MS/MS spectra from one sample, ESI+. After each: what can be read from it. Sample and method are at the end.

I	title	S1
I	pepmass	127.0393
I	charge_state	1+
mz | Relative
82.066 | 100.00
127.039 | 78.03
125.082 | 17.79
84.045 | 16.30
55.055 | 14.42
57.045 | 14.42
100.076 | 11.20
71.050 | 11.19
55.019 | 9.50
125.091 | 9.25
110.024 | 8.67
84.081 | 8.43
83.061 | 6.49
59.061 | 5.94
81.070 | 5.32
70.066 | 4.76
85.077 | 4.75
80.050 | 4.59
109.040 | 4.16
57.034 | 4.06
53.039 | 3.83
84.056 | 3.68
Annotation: Ion formula C6H7O3+; adduct and structure open. This scan alone may not settle the call. Much of the strong signal is not assigned to this ion. Retention time: 338 s.

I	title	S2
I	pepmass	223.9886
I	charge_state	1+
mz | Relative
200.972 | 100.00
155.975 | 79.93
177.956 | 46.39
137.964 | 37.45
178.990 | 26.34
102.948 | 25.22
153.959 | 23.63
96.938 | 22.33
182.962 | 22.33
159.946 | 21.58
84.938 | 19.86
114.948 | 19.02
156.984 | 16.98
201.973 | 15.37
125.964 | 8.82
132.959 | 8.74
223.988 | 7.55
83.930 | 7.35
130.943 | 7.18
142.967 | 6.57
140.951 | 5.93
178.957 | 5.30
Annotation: Likely inorganic or metal-containing ion. (p = 0.80). Retention time: 338 s.

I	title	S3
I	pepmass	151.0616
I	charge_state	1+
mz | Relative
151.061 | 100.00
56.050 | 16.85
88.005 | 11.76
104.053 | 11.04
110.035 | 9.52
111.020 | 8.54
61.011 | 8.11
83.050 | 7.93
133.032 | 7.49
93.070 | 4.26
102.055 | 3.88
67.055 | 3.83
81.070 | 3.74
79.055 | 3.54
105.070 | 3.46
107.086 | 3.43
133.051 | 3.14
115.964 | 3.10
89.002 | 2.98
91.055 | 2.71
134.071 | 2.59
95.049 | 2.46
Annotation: Tentative composition C6H7N4O+. Retention time: 338 s.

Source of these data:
Organism: Mus musculus
Instrument: Q Exactive Plus
Study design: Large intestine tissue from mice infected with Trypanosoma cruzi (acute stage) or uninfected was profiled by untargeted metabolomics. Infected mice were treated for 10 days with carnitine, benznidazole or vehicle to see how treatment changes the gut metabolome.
Run details: time: 10 days of treatment; intestine segment position: B; treatment: benznidazole; material: large intestine tissue; health: acute Chagas disease (T. cruzi infected)
Study: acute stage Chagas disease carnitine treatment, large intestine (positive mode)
